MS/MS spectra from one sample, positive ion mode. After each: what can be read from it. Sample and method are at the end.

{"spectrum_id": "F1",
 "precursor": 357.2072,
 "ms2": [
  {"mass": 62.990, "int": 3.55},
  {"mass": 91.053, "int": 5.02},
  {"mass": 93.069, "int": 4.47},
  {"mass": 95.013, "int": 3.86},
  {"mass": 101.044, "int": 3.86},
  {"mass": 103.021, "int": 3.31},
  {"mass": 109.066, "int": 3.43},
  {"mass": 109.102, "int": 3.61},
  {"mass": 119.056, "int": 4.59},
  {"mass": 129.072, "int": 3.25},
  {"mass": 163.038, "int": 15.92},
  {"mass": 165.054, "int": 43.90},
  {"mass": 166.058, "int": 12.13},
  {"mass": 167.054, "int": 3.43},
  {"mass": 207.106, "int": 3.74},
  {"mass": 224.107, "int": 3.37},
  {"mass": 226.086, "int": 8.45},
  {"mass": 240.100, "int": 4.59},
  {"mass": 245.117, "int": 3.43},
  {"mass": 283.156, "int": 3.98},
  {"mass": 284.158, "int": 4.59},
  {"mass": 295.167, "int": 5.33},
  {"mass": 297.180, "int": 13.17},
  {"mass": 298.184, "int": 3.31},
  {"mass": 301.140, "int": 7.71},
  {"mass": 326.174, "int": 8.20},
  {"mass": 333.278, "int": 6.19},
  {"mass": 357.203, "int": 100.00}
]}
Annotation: Tentative composition C20H30NaO4+. tR 541 s.
Peaks:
357.203: C20H30NaO4+ (precursor)
301.140: C16H22NaO4+
297.180: C18H26NaO2+
245.117: C15H17O3+
165.054: C9H9O3+
163.038: C9H7O3+
109.102: C8H13+
95.013: C5H3O2+
93.069: C7H9+

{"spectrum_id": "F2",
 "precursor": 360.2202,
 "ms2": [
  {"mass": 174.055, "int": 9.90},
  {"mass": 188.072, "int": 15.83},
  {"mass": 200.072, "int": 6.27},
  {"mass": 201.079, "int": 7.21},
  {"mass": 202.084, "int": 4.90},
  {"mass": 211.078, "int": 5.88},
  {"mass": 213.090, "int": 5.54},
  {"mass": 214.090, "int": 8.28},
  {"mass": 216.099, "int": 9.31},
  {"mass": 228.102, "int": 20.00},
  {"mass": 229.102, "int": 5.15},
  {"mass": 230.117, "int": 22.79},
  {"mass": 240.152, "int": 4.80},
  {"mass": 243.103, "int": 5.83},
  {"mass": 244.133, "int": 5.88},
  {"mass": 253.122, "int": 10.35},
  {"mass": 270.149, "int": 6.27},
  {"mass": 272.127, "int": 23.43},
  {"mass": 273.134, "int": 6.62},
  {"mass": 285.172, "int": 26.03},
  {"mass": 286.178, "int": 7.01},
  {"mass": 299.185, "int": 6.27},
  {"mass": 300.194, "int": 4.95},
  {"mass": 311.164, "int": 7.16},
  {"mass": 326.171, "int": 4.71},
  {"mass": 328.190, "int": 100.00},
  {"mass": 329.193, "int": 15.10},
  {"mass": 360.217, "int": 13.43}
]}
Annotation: Tentative composition C21H30NO4+. tR 548 s.
Peaks:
360.217: C21H30NO4+ (precursor)
328.190: C20H26NO3+
311.164: C20H23O3+
300.194: C19H26NO2+
285.172: C18H23NO2+•
272.127: C16H18NO3+
270.149: C17H20NO2+
244.133: C15H18NO2+
230.117: C14H16NO2+
228.102: C14H14NO2+
213.090: C14H13O2+
174.055: C10H8NO2+

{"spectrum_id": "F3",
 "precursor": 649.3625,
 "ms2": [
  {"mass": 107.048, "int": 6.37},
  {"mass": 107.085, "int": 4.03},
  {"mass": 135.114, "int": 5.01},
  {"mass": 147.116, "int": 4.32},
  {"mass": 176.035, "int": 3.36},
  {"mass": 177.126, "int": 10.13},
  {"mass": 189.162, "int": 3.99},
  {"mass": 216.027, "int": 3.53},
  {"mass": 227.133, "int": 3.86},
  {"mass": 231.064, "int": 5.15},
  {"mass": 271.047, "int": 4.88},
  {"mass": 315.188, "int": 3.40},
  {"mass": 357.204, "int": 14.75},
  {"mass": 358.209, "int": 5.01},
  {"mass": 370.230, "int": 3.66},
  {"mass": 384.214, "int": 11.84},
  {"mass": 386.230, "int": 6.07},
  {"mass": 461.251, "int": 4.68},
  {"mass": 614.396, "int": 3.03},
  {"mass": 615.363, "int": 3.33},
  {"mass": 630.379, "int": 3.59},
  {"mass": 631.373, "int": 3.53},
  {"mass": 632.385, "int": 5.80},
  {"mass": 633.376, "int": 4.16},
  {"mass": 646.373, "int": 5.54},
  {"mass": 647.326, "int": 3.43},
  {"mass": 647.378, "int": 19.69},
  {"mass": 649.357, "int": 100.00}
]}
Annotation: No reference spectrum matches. No formula scored well. By mass alone: 147.116 C11H15+, 107.085 C8H11+. tR 542 s.

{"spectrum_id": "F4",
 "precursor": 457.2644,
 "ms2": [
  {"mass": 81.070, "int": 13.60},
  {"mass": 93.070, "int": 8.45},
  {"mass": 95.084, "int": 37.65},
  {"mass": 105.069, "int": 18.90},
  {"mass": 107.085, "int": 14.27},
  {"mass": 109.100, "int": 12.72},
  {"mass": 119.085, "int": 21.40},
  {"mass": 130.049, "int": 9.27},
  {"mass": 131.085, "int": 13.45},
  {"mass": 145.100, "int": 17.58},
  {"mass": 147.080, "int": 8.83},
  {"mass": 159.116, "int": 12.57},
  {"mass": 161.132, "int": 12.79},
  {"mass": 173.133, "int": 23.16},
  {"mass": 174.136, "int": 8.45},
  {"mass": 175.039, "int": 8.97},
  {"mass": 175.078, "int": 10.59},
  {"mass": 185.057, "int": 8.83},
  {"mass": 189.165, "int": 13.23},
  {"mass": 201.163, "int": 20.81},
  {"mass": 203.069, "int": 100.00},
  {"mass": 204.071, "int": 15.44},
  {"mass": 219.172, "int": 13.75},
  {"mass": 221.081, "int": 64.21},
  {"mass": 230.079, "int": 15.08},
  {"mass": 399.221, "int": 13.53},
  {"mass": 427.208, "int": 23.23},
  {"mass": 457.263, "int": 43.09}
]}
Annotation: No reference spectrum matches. Candidate ion formulas, none certain: C27H37O6+, score 0.38; C28H33N4O2+, score 0.12. By mass alone: 173.133 C13H17+, 161.132 C12H17+, 131.085 C10H11+, 119.085 C9H11+, 109.100 C8H13+, 107.085 C8H11+, 93.070 C7H9+, 81.070 C6H9+. tR 536 s.

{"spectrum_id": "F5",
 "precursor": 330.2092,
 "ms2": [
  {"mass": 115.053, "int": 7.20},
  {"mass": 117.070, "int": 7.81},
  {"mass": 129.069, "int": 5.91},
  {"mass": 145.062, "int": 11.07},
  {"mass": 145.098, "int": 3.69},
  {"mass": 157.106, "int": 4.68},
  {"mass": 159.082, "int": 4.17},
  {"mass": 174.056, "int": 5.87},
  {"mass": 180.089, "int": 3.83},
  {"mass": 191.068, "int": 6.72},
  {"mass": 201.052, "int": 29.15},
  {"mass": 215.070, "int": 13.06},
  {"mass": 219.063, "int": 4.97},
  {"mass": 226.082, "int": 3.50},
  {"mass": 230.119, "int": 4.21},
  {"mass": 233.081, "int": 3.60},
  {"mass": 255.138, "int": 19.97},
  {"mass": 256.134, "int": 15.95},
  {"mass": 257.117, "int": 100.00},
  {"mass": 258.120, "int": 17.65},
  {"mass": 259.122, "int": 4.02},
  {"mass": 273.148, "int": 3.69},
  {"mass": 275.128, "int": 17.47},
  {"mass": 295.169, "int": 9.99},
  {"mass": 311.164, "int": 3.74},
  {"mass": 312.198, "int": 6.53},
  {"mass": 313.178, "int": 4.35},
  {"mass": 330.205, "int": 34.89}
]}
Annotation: C20H28NO3+; most likely C20H27NO3 as [M+H]+. No structure assigned. tR 534 s.
Peaks:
330.205: C20H28NO3+ (precursor)
313.178: C20H25O3+
295.169: C20H23O2+
257.117: C16H17O3+
256.134: C16H18NO2+
255.138: C17H19O2+
215.070: C13H11O3+
129.069: C10H9+
117.070: C9H9+
115.053: C9H7+

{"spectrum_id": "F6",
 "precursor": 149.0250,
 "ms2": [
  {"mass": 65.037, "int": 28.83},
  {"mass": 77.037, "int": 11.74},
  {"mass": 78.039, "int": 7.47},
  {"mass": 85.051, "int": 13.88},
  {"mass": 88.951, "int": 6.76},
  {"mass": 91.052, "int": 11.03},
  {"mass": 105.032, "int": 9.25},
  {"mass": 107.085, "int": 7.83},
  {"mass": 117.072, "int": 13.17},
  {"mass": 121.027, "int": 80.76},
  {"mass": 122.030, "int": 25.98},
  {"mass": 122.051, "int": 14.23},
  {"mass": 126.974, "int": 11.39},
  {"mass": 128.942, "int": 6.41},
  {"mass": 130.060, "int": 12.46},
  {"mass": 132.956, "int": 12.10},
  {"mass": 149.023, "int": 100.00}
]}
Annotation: The ion is C8H5O3+. tR 540 s.

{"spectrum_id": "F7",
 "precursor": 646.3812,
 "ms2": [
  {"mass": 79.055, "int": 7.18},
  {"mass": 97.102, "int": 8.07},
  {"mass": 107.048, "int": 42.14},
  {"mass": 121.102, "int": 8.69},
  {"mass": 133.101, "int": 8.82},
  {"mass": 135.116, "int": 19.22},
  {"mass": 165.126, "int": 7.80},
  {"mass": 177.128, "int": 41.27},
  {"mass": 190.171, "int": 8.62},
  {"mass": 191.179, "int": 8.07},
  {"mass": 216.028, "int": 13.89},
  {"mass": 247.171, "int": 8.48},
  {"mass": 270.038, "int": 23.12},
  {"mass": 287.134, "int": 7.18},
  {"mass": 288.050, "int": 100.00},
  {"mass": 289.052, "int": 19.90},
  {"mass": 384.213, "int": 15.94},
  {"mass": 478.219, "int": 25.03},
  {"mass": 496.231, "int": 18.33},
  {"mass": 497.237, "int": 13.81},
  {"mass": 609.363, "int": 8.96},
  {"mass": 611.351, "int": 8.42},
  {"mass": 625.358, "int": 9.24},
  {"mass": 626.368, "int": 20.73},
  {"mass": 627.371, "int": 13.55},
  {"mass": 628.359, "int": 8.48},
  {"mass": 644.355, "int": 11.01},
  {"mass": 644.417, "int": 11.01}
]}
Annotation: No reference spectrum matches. No formula scored well. Precursor loses HF to 626.368. By mass alone: 135.116 C10H15+, 97.102 C7H13+, 79.055 C6H7+. tR 546 s.

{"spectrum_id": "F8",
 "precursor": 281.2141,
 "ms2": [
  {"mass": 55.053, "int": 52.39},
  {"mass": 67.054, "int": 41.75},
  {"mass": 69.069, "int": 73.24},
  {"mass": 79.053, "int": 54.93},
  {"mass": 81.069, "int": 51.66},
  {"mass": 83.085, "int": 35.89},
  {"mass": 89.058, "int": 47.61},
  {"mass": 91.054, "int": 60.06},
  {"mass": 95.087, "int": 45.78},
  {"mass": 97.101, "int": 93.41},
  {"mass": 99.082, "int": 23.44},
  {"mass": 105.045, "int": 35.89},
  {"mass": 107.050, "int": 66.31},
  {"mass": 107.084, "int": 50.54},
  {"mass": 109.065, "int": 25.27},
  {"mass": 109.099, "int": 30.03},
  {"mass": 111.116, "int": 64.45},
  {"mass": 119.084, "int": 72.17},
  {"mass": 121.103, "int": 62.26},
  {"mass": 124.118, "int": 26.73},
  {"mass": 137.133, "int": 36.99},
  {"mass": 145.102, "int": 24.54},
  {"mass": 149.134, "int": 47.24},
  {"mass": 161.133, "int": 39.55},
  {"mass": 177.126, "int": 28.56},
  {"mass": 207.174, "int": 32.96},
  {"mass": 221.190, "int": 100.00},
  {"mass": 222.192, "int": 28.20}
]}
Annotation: C17H29O3+; most likely C17H28O3 as [M+H]+. No structure assigned. tR 519 s.
Peaks:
221.190: C15H25O+
207.174: C14H23O+
177.126: C12H17O+
145.102: C11H13+
119.084: C9H11+
111.116: C8H15+
109.065: C7H9O+
107.084: C8H11+
97.101: C7H13+
91.054: C7H7+
83.085: C6H11+
81.069: C6H9+
79.053: C6H7+
69.069: C5H9+
67.054: C5H7+
55.053: C4H7+
Chance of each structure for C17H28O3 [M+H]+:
juvenile hormone II, CCC1(C)OC1CCC(C)=CCCC(C)=CC(=O)OC, p=0.08
COC(=O)CCC1C(=O)CCC2C(C)(C)CCCC12C, p=0.07
not listed, p=0.85

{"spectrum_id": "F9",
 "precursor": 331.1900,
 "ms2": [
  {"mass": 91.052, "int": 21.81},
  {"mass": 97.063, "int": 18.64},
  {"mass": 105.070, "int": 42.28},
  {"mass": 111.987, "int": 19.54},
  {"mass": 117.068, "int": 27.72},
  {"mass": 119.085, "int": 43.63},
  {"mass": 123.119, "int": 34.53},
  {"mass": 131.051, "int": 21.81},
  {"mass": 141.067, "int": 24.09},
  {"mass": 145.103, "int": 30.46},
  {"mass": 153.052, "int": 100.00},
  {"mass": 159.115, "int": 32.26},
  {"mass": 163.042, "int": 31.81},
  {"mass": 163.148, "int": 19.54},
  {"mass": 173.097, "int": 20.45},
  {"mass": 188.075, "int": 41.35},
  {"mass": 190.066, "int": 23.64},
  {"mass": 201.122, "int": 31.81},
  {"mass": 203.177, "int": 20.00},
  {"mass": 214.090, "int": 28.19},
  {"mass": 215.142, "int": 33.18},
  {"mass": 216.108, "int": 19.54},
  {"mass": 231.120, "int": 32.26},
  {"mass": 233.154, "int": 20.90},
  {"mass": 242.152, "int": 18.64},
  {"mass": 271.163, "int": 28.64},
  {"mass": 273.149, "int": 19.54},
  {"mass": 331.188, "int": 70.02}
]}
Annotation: Tentative composition C18H28NaO4+. tR 517 s.

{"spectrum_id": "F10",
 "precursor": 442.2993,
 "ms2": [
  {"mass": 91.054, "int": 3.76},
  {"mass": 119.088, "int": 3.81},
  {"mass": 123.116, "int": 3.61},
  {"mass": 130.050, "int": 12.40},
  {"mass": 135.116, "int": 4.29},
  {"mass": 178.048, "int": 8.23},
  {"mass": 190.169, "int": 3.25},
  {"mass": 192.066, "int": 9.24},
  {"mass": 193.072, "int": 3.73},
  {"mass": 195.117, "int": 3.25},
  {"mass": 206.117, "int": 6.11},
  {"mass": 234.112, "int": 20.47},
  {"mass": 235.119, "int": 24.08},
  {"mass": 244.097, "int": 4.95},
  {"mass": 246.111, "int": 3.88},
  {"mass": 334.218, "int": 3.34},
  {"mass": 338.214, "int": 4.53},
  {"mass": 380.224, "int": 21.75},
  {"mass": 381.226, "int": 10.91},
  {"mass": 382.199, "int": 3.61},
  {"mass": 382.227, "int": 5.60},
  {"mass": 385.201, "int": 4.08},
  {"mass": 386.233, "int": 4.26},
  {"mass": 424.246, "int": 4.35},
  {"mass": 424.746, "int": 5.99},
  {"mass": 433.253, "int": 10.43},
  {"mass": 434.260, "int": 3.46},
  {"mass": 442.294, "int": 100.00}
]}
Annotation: Tentative composition C27H40NO4+. tR 531 s.
Peaks:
442.294: C27H40NO4+ (precursor)
386.233: C23H32NO4+
380.224: C24H30NO3+
246.111: C14H16NO3+
244.097: C14H14NO3+
235.119: C13H17NO3+•
234.112: C13H16NO3+
206.117: C12H16NO2+
195.117: C15H15+
192.066: C10H10NO3+
135.116: C10H15+
130.050: C5H8NO3+
123.116: C9H15+
91.054: C7H7+

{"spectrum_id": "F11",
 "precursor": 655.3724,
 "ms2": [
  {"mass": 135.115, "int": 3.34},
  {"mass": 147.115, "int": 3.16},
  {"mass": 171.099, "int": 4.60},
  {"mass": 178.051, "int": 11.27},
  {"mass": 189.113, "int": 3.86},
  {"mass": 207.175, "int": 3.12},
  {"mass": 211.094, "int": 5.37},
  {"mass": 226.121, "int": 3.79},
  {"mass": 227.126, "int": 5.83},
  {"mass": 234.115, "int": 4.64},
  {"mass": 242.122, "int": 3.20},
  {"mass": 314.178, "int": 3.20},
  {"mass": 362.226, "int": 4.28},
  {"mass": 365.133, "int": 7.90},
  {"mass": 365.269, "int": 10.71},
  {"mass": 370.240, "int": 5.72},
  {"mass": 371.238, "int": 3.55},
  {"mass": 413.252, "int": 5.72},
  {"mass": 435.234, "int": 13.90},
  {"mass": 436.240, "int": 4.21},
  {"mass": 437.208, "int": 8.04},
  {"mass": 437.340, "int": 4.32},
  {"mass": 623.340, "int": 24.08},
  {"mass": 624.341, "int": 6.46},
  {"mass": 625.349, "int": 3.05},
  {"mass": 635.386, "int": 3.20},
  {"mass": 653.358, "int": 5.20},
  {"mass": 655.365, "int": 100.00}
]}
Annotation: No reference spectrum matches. No formula scored well. Precursor loses CH4O to 623.340. tR 531 s.

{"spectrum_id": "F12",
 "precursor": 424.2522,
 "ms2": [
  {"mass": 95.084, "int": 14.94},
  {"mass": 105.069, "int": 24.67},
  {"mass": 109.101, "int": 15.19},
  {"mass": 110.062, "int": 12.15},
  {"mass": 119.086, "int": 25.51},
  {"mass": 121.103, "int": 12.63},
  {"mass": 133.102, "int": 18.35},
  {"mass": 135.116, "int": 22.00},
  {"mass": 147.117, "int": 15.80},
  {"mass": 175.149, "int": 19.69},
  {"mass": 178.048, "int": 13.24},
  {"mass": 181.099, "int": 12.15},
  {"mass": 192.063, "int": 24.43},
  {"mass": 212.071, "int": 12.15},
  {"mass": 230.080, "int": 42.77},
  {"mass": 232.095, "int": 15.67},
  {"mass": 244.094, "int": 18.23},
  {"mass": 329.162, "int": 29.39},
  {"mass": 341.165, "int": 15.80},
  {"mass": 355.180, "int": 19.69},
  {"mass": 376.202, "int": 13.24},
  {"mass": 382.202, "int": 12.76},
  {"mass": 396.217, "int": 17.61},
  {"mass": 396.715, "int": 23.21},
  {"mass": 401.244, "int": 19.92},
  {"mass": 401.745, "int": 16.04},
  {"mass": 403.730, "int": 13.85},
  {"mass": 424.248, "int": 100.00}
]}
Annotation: Tentative composition C26H34NO4+. tR 523 s.
Peaks:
424.248: C26H34NO4+ (precursor)
396.217: C24H30NO4+
382.202: C23H28NO4+
376.202: C25H28O3+•
329.162: C19H23NO4+•
232.095: C13H14NO3+
230.080: C13H12NO3+
212.071: C13H10NO2+
175.149: C13H19+
147.117: C11H15+
135.116: C10H15+
119.086: C9H11+
109.101: C8H13+
105.069: C8H9+
95.084: C7H11+

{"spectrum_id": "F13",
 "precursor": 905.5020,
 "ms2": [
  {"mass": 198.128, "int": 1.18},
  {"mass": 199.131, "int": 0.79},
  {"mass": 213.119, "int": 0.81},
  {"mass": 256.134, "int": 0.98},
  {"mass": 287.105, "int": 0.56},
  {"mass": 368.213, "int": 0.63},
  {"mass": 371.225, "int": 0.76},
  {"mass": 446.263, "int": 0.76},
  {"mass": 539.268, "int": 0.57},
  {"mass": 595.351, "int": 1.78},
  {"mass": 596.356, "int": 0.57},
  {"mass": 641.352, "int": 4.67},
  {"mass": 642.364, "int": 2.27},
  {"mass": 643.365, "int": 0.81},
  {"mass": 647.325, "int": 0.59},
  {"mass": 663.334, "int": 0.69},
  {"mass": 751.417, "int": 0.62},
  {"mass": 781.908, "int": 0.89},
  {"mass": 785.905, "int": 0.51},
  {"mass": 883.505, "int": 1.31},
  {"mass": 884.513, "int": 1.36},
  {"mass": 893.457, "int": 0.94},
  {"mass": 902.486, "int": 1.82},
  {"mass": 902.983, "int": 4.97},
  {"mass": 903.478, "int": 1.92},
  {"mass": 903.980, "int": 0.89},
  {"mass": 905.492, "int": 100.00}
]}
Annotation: Tentative composition C52H70N2NaO10+. Another ion of the same compound would help confirm this. tR 520 s.
Peaks:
905.492: C52H70N2NaO10+ (precursor)
647.325: C35H48N2NaO8+
641.352: C37H50N2NaO6+
539.268: C35H36N2NaO2+
446.263: C27H37NNaO3+
371.225: C16H35O9+
256.134: C16H18NO2+
198.128: C14H16N+

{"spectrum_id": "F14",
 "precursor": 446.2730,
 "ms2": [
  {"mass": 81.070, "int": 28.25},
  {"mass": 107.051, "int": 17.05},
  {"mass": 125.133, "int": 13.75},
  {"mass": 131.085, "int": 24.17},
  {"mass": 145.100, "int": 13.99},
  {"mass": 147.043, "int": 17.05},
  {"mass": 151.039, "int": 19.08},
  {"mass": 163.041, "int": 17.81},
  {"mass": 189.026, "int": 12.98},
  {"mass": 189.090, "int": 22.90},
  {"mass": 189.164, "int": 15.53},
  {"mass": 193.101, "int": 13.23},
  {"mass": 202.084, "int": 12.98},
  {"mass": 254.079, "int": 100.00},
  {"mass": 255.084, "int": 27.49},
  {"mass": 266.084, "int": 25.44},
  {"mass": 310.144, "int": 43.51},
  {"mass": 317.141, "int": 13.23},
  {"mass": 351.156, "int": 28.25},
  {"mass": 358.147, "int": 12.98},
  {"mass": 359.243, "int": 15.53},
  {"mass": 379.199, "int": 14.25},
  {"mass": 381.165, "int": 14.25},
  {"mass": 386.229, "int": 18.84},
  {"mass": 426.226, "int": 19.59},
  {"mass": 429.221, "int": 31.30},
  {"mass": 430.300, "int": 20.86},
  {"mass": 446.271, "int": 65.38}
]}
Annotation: Tentative composition C29H36NO3+. tR 513 s.

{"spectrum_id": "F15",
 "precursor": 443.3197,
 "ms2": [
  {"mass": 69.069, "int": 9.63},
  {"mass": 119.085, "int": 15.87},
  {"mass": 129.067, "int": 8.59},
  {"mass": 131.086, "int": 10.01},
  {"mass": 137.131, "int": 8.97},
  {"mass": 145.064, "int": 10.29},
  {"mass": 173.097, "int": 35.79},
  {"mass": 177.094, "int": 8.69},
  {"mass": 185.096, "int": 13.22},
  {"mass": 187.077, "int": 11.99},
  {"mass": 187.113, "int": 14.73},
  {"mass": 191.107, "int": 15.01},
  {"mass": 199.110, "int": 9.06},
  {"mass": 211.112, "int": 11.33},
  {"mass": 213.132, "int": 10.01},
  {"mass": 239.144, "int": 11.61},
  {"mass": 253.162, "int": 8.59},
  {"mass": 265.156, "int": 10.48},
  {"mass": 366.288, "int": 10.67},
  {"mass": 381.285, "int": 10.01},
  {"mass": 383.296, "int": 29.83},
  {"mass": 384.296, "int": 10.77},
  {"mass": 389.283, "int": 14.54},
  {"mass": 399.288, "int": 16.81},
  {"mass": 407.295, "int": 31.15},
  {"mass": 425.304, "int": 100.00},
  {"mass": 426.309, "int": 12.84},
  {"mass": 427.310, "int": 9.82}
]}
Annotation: C28H43O4+; most likely C28H42O4 as [M+H]+. No structure assigned. tR 549 s.
Peaks:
425.304: C28H41O3+
407.295: C28H39O2+
399.288: C26H39O3+
389.283: C28H37O+
383.296: C26H39O2+
239.144: C17H19O+
211.112: C15H15O+
199.110: C14H15O+
191.107: C12H15O2+
185.096: C13H13O+
145.064: C10H9O+
131.086: C10H11+
119.085: C9H11+
69.069: C5H9+

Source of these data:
Organism: Stachybotrys
Mass spectrometer: Xevo G2 Q-Tof
Study design: Saprobic Stachybotrys fungi isolated from semi-arid regions of Brazil were cultured with different additives, likely to induce spirolactam/spirolactone metabolites. Each treatment has a matching blank (medium) sample.
Treatment: SAHA (HDAC inhibitor)
Study: Stachybotrys at
Keywords: spirolactans
